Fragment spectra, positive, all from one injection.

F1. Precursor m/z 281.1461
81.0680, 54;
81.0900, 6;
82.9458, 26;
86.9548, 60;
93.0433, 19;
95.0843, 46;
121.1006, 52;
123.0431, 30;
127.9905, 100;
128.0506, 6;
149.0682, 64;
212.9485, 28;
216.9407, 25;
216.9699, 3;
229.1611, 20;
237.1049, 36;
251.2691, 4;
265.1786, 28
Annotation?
Ion formula probably C12H22N2NaO4+. Eluted at 14.4 min.

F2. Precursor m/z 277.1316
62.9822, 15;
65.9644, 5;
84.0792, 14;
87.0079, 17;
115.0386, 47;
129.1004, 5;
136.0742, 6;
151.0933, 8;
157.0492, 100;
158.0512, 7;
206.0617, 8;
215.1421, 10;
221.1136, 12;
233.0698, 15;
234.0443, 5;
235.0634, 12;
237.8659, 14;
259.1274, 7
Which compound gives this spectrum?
Fragments with one fitting formula: 115.0386 C5H7O3+, 87.0079 C3H3O3+. Eluted at 14.5 min.

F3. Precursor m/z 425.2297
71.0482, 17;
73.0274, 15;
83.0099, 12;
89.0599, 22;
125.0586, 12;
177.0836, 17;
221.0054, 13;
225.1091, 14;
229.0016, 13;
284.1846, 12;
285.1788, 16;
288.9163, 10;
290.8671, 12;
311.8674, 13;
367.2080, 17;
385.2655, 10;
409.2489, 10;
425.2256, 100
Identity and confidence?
Fragments with one fitting formula: 89.0599 C4H9O2+, 73.0274 C3H5O2+. Possible markers: 89.0599 (polyethylene glycol unit). Eluted at 14.6 min.

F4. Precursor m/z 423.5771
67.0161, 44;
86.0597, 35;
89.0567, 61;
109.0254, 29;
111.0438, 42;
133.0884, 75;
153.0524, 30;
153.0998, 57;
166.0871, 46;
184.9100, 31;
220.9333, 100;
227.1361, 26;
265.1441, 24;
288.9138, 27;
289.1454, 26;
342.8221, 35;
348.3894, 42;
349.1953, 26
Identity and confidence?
Fragments with one fitting formula: 166.0871 C9H12NO2+, 86.0597 C4H8NO+. Eluted at 14.6 min.

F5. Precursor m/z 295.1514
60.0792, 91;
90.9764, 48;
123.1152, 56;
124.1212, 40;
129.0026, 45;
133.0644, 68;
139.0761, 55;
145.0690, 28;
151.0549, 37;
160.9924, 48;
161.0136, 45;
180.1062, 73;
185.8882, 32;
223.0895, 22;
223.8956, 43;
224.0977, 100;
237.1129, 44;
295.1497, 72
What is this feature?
Fragments with one fitting formula: 151.0549 C12H7+, 139.0761 C8H11O2+. Eluted at 14.7 min.

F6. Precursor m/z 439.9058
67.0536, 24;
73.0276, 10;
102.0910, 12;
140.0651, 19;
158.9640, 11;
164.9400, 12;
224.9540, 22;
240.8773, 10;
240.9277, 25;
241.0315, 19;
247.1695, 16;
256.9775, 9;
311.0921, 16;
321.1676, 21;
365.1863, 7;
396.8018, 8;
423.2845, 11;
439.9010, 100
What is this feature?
Fragments with one fitting formula: 73.0276 C3H5O2+, 67.0536 C5H7+. Eluted at 14.8 min.

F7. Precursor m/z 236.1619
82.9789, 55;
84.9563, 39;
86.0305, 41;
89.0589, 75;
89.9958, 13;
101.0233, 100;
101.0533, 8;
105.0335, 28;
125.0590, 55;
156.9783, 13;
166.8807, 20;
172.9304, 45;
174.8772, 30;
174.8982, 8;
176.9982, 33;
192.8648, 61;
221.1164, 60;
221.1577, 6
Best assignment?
Fragments with one fitting formula: 89.0589 C4H9O2+. Possible markers: 89.0589 (polyethylene glycol unit). Eluted at 15.0 min.

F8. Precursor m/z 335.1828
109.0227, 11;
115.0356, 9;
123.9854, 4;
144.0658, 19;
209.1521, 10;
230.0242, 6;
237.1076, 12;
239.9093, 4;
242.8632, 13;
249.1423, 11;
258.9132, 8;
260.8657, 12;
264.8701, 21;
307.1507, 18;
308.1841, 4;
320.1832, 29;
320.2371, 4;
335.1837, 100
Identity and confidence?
Neutral losses: C2H4 to 307.1507. Fragments with one fitting formula: 144.0658 C6H10NO3+. Eluted at 15.0 min.

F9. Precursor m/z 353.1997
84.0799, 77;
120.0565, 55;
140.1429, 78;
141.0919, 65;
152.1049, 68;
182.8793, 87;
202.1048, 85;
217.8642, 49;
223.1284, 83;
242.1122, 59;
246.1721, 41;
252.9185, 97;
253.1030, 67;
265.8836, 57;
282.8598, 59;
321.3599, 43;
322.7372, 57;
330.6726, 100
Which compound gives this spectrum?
Fragments with one fitting formula: 140.1429 C9H18N+, 84.0799 C5H10N+. Possible markers: 84.0799 (lysine or pipecolate immonium). Eluted at 15.0 min.

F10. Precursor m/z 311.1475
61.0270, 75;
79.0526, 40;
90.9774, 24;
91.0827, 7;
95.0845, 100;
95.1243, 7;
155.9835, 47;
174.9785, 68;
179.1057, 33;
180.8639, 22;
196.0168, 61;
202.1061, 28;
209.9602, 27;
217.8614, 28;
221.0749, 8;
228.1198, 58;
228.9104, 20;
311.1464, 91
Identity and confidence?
Neutral losses: C5H8O4 to 179.1057. Fragments with one fitting formula: 95.0845 C7H11+. Eluted at 15.1 min.

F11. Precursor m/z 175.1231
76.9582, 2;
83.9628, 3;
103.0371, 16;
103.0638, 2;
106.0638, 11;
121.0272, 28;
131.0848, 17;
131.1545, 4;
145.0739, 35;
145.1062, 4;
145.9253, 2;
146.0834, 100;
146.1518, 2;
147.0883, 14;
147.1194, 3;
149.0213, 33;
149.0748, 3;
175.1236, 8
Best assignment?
Ion C11H15N2+, likely [M+H]+ of C11H14N2; structure open. Eluted at 15.1 min.

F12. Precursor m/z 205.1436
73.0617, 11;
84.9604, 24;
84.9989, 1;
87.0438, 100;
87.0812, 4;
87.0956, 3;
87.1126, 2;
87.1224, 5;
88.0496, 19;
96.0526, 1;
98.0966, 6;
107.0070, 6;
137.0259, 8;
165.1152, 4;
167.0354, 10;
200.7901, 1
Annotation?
Ion C10H21O4+, likely [M+H]+ of C10H20O4; structure open. Eluted at 15.2 min.
Peak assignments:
  87.0812 C5H11O+
  87.0438 C4H7O2+

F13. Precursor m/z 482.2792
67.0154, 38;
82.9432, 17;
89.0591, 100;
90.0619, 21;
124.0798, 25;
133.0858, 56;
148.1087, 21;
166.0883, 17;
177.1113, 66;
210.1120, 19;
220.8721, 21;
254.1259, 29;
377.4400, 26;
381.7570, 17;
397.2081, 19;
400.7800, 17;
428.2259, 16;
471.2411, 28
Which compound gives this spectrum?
Fragments with one fitting formula: 89.0591 C4H9O2+. Possible markers: 89.0591 (polyethylene glycol unit). Eluted at 15.2 min.

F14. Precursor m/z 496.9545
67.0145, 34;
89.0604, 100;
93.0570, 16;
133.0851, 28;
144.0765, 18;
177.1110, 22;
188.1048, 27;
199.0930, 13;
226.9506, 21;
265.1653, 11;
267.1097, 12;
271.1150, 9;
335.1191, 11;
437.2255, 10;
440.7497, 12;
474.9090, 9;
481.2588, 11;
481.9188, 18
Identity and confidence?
Fragments with one fitting formula: 144.0765 C5H10N3O2+, 89.0604 C4H9O2+. Possible markers: 89.0604 (polyethylene glycol unit). Eluted at 15.3 min.

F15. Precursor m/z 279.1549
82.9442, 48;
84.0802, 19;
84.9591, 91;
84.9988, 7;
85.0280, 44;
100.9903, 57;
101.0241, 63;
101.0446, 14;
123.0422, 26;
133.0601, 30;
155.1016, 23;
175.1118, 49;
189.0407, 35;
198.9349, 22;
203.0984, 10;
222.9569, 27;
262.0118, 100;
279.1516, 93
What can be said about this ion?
Fragments with one fitting formula: 101.0241 C4H5O3+, 85.0280 C4H5O2+, 84.0802 C5H10N+. Possible markers: 84.0802 (lysine or pipecolate immonium). Eluted at 15.3 min.

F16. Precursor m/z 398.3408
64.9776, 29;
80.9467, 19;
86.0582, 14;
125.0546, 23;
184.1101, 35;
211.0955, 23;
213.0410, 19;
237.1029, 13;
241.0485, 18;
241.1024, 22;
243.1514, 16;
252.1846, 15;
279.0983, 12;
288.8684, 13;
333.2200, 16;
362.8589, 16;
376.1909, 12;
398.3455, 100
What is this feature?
Unknown. Eluted at 15.3 min.

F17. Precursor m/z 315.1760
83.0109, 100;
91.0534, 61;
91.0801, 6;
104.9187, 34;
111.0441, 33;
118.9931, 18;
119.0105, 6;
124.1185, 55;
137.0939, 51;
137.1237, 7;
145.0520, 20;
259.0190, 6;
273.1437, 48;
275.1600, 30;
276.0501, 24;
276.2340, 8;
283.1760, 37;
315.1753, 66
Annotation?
Fragments with one fitting formula: 111.0441 C6H7O2+, 91.0534 C7H7+. Possible markers: 91.0534 (benzyl or tropylium). Eluted at 15.4 min.

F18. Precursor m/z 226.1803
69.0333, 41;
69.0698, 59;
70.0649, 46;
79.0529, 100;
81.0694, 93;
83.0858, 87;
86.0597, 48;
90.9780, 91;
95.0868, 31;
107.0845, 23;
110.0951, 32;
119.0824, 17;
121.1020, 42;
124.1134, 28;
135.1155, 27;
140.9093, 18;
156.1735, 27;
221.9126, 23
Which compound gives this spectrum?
Ion formula probably C13H24NO2+. Eluted at 15.6 min.

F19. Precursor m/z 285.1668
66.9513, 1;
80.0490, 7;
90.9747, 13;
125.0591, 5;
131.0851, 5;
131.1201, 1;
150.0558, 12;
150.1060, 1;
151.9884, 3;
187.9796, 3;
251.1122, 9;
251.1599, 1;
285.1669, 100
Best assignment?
Fragments with one fitting formula: 131.0851 C10H11+, 80.0490 C5H6N+. Eluted at 15.6 min.

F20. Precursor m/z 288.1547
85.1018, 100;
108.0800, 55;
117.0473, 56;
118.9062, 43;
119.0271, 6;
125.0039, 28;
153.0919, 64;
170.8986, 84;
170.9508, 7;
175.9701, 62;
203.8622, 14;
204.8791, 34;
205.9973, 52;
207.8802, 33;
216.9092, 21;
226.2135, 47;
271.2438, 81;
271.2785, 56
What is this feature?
Fragments with one fitting formula: 108.0800 C7H10N+, 85.1018 C6H13+. Eluted at 15.7 min.

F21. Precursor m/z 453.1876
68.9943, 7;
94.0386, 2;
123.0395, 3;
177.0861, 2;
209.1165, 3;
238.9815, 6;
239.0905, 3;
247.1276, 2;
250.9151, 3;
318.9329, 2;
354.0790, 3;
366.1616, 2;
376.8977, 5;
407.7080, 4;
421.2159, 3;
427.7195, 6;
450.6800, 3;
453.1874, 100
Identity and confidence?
Ion formula probably C24H30NaO7+. A better scan would help confirm this. Eluted at 15.7 min.

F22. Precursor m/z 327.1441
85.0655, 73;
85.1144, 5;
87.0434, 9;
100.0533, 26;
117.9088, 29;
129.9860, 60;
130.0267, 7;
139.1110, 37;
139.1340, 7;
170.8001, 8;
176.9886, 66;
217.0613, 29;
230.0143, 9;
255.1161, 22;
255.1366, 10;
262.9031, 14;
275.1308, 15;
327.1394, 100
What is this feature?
Fragments with one fitting formula: 87.0434 C4H7O2+, 85.0655 C5H9O+. Eluted at 15.8 min.

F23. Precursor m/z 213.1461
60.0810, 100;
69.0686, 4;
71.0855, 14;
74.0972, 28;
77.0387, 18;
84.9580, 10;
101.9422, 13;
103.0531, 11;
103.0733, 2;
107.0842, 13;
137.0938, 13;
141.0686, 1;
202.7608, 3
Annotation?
Fragments with one fitting formula: 74.0972 C4H12N+, 71.0855 C5H11+, 60.0810 C3H10N+. Eluted at 15.8 min.

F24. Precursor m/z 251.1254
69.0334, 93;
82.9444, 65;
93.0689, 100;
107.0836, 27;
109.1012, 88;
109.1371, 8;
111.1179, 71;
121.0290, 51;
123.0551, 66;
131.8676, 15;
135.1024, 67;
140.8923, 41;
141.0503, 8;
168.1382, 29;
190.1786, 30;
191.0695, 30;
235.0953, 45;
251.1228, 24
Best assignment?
Fragments with one fitting formula: 109.1012 C8H13+, 93.0689 C7H9+. Eluted at 15.9 min.

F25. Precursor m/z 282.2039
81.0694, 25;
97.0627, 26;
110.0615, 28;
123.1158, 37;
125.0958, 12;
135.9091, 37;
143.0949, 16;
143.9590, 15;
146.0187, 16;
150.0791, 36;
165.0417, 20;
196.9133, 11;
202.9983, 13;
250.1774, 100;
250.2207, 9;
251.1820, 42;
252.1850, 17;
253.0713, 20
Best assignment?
Neutral losses: CH4O to 250.1774. Fragments with one fitting formula: 123.1158 C9H15+, 81.0694 C6H9+. Eluted at 15.9 min.

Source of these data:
Sample origin: Homo sapiens
MS platform: 6540 Q-TOF LC/MS
Preparation in this study: Intracellular metabolites extracted with cold acetonitrile/water and methanol:ACN:water; HSS T3 C18 reversed-phase UPLC, Agilent 6540 Q-TOF, positive mode, data-dependent MS/MS.
Treatment: IL-12/IL-18 cytokines
Material: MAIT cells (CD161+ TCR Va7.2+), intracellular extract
Time: 16 h
Title: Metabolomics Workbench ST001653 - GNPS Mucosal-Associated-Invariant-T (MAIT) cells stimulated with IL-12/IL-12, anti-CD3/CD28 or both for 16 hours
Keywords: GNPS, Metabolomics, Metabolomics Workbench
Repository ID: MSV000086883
